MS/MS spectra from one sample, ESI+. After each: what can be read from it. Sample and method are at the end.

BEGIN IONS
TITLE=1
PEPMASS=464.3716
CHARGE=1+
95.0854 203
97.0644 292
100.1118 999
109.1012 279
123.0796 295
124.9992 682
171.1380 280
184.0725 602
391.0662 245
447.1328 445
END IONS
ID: Fragments with one fitting formula: 171.1380 C10H19O2+, 109.1012 C8H13+, 100.1118 C6H14N+, 97.0644 C6H9O+, 95.0854 C7H11+. Formula: undetermined. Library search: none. Elutes at 31.2 min.

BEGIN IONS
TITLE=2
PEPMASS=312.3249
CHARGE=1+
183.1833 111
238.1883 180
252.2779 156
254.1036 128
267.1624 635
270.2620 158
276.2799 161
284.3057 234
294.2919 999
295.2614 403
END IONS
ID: Tentative composition C20H42NO+. Elutes at 31.4 min.

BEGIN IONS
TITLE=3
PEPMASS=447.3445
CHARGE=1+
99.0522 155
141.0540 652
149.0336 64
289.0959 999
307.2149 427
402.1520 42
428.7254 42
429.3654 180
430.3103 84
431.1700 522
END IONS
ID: Tentative composition C28H47O4+. A better scan would help confirm this. Much of the strong signal is not assigned to this ion. Elutes at 31.4 min.

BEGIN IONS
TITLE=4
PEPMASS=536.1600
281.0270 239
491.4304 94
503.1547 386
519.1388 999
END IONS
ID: Reads as siloxane background ion. A better scan would help confirm this. Confidence 0.93. Elutes at 31.6 min.

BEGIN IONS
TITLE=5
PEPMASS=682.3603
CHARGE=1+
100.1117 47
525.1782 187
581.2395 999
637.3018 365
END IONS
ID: Neutral losses: C2H7N to 637.3018. Formula candidates: C44H48N3O4+ 0.10. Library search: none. Elutes at 31.6 min.

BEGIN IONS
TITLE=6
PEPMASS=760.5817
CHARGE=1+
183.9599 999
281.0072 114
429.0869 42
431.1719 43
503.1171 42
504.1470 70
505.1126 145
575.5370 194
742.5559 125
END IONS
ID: Tentative composition C42H83NO8P+. A better scan would help confirm this. Much of the strong signal is not assigned to this ion. Elutes at 31.7 min.

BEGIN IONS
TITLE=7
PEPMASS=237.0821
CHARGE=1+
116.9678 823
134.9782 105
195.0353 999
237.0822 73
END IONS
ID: Probably not a sample metabolite as such: calcium adduct ion, CaC8H21O3S+. Confidence 0.93. Elutes at 32.0 min.

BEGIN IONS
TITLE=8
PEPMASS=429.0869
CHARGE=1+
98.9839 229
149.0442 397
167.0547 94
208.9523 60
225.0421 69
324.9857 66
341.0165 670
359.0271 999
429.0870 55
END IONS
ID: Reads as siloxane background ion. Confidence 0.95. Elutes at 32.1 min.

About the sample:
Organism: Mus musculus
Mass spectrometer: LTQ Orbitrap Velos
Preparation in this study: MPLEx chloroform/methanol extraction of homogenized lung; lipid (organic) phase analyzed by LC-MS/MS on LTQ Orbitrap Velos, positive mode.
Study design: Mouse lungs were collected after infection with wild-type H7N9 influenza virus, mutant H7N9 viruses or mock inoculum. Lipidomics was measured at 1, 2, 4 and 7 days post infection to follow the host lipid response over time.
Time: 1 days
Material: lung
Method: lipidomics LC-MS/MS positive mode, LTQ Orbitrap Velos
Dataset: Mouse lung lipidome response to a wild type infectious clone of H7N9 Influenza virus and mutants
Tags: omics, lipidomics, H7N9
MassIVE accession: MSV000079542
